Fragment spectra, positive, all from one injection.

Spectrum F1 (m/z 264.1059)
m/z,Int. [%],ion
98.060,7,C5H8NO+ (C5H10O6 lost)
100.039,18,C4H6NO2+ (C6H12O5 lost)
101.043,8,
110.072,9,
120.075,12,
130.053,10,
136.038,33,C7H6NO2+ (C3H12O5 lost)
137.039,9,
148.060,11,C5H10NO4+ (C5H8O3 lost)
150.054,11,C8H8NO2+ (C2H10O5 lost)
153.066,7,
157.065,10,
166.062,10,
168.065,32,C8H10NO3+ (C2H8O4 lost)
185.050,10,
186.072,18,
204.086,100,C8H14NO5+ (C2H4O2 lost)
222.093,16,
-> Best ion formula, uncertain: C10H18NO7+. Retention 1.4 min.

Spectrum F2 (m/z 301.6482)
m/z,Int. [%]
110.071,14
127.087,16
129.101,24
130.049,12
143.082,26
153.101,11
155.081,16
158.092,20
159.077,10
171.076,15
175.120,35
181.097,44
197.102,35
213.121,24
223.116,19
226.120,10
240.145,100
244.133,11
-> Formula: undetermined. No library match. Retention 1.0 min.

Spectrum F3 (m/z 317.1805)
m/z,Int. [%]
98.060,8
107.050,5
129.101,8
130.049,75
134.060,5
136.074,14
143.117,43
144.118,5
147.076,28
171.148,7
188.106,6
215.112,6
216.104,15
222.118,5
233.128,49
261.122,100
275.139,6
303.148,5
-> Likely formula C13H24N4O5 ([M+H]+, ion C13H25N4O5+). Retention 1.8 min.

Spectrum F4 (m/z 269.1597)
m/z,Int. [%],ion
110.071,100,C5H8N3+ (C7H13NO3 lost)
111.074,8,
119.050,7,
130.050,6,C5H8NO3+ (C7H13N3 lost)
136.075,40,C8H10NO+ (C4H11N3O2 lost)
137.077,6,
141.066,7,
152.056,9,
156.073,5,
165.065,6,C8H9N2O2+ (C4H12N2O lost)
165.100,6,C9H13N2O+ (C3H8N2O2 lost)
178.134,9,
183.115,5,
193.096,37,C10H13N2O2+ (C2H8N2O lost)
210.120,7,
211.106,37,C10H15N2O3+ (C2H6N2 lost)
212.109,7,
252.142,6,
-> Likely formula C12H20N4O3 ([M+H]+, ion C12H21N4O3+). Retention 1.2 min.
Structure candidates for C12H20N4O3 [M+H]+, most likely first: 0.21 Histidinyl-Leucine, CC(C)CC(NC(=O)C(N)Cc1c[nH]cn1)C(=O)O | 0.09 Histidinyl-Isoleucine, CCC(C)C(NC(=O)C(N)Cc1c[nH]cn1)C(=O)O | 0.70 none of these

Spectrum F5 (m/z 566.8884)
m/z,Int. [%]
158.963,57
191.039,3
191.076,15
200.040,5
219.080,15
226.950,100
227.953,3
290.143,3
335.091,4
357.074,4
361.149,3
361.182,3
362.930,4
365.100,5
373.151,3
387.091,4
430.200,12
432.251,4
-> Likely inorganic or metal-containing ion. A better scan would help confirm this. Retention 0.9 min.

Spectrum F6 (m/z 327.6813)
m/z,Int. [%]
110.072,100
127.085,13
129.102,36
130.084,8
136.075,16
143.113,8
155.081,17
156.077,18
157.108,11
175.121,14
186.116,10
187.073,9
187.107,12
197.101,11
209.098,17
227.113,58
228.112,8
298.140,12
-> Formula: undetermined. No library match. Retention 1.6 min.

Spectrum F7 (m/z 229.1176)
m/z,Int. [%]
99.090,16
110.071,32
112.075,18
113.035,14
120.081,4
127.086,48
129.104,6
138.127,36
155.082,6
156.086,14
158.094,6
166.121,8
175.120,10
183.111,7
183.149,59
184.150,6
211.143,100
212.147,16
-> Best ion formula, uncertain: C10H17N2O4+. Another ion of the same compound would help confirm this. Some main peaks are unassigned, so the spectrum may be mixed. Retention 1.6 min.

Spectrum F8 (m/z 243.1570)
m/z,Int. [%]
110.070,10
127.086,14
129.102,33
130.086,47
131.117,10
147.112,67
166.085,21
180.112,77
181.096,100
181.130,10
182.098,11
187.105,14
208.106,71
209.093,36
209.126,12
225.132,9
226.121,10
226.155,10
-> Formula: undetermined. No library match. Retention 1.2 min.

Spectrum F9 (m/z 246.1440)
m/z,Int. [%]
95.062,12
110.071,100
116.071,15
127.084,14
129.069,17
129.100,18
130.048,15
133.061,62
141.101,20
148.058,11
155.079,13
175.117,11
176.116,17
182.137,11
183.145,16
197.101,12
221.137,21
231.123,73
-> Mass differences fit C3H9NO2 to 155.079. By mass alone: 130.048 C5H8NO3+. Formula: undetermined. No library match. Retention 1.2 min.

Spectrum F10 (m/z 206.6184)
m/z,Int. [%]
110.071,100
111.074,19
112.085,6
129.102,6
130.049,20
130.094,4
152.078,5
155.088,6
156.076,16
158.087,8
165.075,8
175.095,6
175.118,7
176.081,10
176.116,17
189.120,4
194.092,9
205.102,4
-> Formula: undetermined. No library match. Retention 0.8 min.

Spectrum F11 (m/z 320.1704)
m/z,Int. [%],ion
98.060,6,C5H8NO+
107.048,6,C7H7O+
134.058,3,
136.074,7,C8H10NO+ (C7H12N4O2 lost)
146.058,4,
155.080,8,C7H11N2O2+ (C8H11N3O lost)
175.119,3,
188.106,4,C12H14NO+ (C3H8N4O2 lost)
216.102,12,
217.103,3,
233.128,39,C13H17N2O2+ (C2H5N3O lost)
234.130,6,
260.139,3,
261.122,100,C14H17N2O3+ (CH5N3 lost)
262.125,17,
303.146,7,
305.159,3,
320.170,22,C15H22N5O3+ precursor
-> Tentatively N=C(N)NCCCC1NC(=O)C(Cc2ccc(O)cc2)NC1=O or a related isomer (C15H21N5O3, [M+H]+). Retention 1.8 min.
Structure candidates for C15H21N5O3 [M+H]+, most likely first: 0.67 N=C(N)NCCCC1NC(=O)C(Cc2ccc(O)cc2)NC1=O | 0.33 none of these

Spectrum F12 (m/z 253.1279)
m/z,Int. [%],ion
98.059,8,C5H8NO+ (C6H9N3O2 lost)
110.070,26,C5H8N3+ (C6H9NO3 lost)
120.080,22,C8H10N+ (C3H7N3O3 lost)
123.043,10,C7H7O2+ (C4H10N4O lost)
124.111,7,C8H14N+ (C3H3N3O3 lost)
125.072,8,
127.089,6,
136.075,37,C8H10NO+ (C3H7N3O2 lost)
147.043,5,C9H7O2+ (C2H10N4O lost)
152.106,13,C9H14NO+ (C2H3N3O2 lost)
165.053,14,C9H9O3+ (C2H8N4 lost)
167.117,21,C9H15N2O+ (C2H2N2O2 lost)
169.132,30,C9H17N2O+ (C2N2O2 lost)
182.081,5,
194.128,5,C10H16N3O+ (CHNO2 lost)
195.113,100,C10H15N2O2+ (CH2N2O lost)
196.116,13,
197.127,74,C10H17N2O2+ (CN2O lost)
-> Tentatively Pro-His, O=C(O)C(Cc1cnc[nH]1)NC(=O)C1CCCN1 or a related isomer (C11H16N4O3, [M+H]+). Likely class: Carboxylic acids and derivatives. Retention 1.8 min.
Structure candidates for C11H16N4O3 [M+H]+, most likely first: 0.39 Pro-His, O=C(O)C(Cc1cnc[nH]1)NC(=O)C1CCCN1 | 0.06 Histidylproline, NC(Cc1c[nH]cn1)C(=O)N1CCCC1C(=O)O | 0.55 none of these

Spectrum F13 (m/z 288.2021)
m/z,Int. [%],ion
97.076,15,C5H9N2+ (C7H17N3O3 lost)
110.071,36,C5H8N3+ (C7H18N2O3 lost)
112.085,17,C5H10N3+ (C7H16N2O3 lost)
116.070,17,C5H10NO2+ (C7H16N4O lost)
129.104,17,
140.082,19,C6H10N3O+ (C6H16N2O2 lost)
143.077,14,
157.110,14,
158.093,14,
173.126,29,
175.118,100,C6H15N4O2+ (C6H11NO lost)
176.117,16,C10H14N3+ (C2H12N2O3 lost)
197.100,17,
212.133,16,
228.170,28,C11H22N3O2+ (CH4N2O lost)
229.152,16,C11H21N2O3+ (CH5N3 lost)
271.175,18,C12H23N4O3+ (NH3 lost)
288.201,39,C12H26N5O3+ precursor
-> Likely formula C12H25N5O3 ([M+H]+, ion C12H26N5O3+). A better scan would help confirm this. Retention 1.6 min.

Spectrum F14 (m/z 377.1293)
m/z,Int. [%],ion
102.055,36,C4H8NO2+
130.048,7,
133.060,32,C4H9N2O3+
154.048,10,C7H8NO3+
171.075,14,C7H11N2O3+
172.062,10,C10H8N2O+•
181.061,16,C11H7N3+•
182.044,40,C8H8NO4+ (C5H13N3O5 lost)
185.049,7,
199.070,28,C8H11N2O4+ (C5H10N2O5 lost)
209.054,9,C9H9N2O4+ (C4H12N2O5 lost)
211.106,6,C10H15N2O3+ (C3H6N2O6 lost)
217.081,100,C8H13N2O5+ (C5H8N2O4 lost)
227.063,39,C9H11N2O5+ (C4H10N2O4 lost)
228.049,9,C9H10NO6+ (C4H11N3O3 lost)
244.094,11,C12H12N4O2+•
245.078,23,C12H11N3O3+•
262.096,7,
-> Tentatively Asp-Glu-Asn, NC(=O)CC(NC(=O)C(CCC(=O)O)NC(=O)C(N)CC(=O)O)C(=O)O or a related isomer (C13H20N4O9, [M+H]+). Retention 1.7 min.
Structure candidates for C13H20N4O9 [M+H]+, most likely first: 0.64 Asp-Glu-Asn, NC(=O)CC(NC(=O)C(CCC(=O)O)NC(=O)C(N)CC(=O)O)C(=O)O | 0.36 none of these

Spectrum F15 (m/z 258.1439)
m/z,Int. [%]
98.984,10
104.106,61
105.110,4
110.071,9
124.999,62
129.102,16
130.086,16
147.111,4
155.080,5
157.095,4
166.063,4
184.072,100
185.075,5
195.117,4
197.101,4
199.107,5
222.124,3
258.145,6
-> By mass alone: 130.086 C6H12NO2+, 129.102 C6H13N2O+, 104.106 C5H14NO+. Formula: undetermined. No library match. Retention 1.1 min.

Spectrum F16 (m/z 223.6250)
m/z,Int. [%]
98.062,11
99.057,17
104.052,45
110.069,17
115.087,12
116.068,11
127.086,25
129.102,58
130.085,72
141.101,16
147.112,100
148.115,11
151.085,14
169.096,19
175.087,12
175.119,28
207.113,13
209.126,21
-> Formula: undetermined. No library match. Retention 1.1 min.

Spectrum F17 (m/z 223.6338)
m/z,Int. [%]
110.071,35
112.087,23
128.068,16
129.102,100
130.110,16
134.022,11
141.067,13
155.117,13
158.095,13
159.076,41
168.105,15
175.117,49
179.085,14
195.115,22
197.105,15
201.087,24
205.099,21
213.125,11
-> Formula: undetermined. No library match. Retention 1.0 min.

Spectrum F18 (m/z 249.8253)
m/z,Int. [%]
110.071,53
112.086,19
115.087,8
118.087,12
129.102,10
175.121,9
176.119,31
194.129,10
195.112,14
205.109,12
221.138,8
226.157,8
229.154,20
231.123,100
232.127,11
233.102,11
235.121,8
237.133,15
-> Formula: undetermined. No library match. Retention 1.1 min.

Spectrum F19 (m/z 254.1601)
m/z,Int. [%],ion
98.059,7,C5H8NO+ (C6H12N4O lost)
122.096,2,
125.070,14,C6H9N2O+ (C5H11N3O lost)
166.133,7,C9H16N3+ (C2H4N2O2 lost)
167.117,44,C9H15N2O+ (C2H5N3O lost)
168.120,5,
194.128,38,C10H16N3O+ (CH4N2O lost)
195.112,100,C10H15N2O2+ (CH5N3 lost)
196.115,12,
220.108,4,
237.134,3,
254.160,18,C11H20N5O2+ precursor
-> Tentatively Verpacamide A, NC(N)=NCCCC1NC(=O)C2CCCN2C1=O or a related isomer (C11H19N5O2, [M+H]+). Retention 1.6 min.
Structure candidates for C11H19N5O2 [M+H]+, most likely first: 0.59 Verpacamide A, NC(N)=NCCCC1NC(=O)C2CCCN2C1=O | 0.41 none of these

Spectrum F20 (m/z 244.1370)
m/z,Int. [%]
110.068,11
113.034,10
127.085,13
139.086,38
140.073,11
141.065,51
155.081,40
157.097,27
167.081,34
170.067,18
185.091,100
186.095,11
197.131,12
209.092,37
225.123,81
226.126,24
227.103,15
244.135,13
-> Formula: undetermined. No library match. Retention 1.0 min.

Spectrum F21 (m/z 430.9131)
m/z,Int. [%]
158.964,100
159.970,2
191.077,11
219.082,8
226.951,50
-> Reads as salt cluster ion (C6O6F9Na4+). Retention 0.9 min.

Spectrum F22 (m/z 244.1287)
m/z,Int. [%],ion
110.070,5,C5H8N3+ (C5H10O4 lost)
112.049,25,C4H6N3O+ (C6H12O3 lost)
112.076,5,C6H10NO+ (C4H8N2O3 lost)
129.102,10,
130.049,27,C5H8NO3+ (C5H10N2O lost)
139.086,7,C7H11N2O+ (C3H7NO3 lost)
141.065,87,C6H9N2O2+ (C4H9NO2 lost)
142.068,14,
147.076,9,C5H11N2O3+ (C5H7NO lost)
169.061,7,C7H9N2O3+ (C3H9NO lost)
170.068,30,C7H10N2O3+•
171.070,4,
185.092,7,
197.128,13,
225.122,100,
226.125,26,
242.147,7,
244.126,5,C10H18N3O4+ precursor
-> Best ion formula, uncertain: C10H18N3O4+. Retention 1.0 min.

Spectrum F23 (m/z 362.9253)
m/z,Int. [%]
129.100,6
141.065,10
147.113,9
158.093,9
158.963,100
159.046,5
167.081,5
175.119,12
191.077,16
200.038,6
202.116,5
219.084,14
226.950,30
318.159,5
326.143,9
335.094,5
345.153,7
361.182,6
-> Reads as salt cluster ion (C5HO6F6Na4+). A better scan would help confirm this. Retention 0.9 min.

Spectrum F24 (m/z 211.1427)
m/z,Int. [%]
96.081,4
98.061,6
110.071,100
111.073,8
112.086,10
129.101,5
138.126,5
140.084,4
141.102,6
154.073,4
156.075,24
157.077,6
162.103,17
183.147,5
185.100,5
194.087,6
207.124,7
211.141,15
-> Composition C11H19N2O2+; not identified further. A better scan would help confirm this. Some main peaks are unassigned, so the spectrum may be mixed. Retention 0.8 min.

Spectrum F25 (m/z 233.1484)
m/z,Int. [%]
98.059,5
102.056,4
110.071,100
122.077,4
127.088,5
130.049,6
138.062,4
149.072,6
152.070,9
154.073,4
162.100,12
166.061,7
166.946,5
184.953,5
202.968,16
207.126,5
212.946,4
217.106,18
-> By mass alone: 130.049 C5H8NO3+. Formula candidates: C10H21N2O4+ (score 0.11, explains 38%). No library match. Retention 1.3 min.

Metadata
Instrument: maXis
Run details: medium: BHI liquid medium; run type: medium control; method: C18 reversed phase, ESI positive, maXis Q-TOF
Title: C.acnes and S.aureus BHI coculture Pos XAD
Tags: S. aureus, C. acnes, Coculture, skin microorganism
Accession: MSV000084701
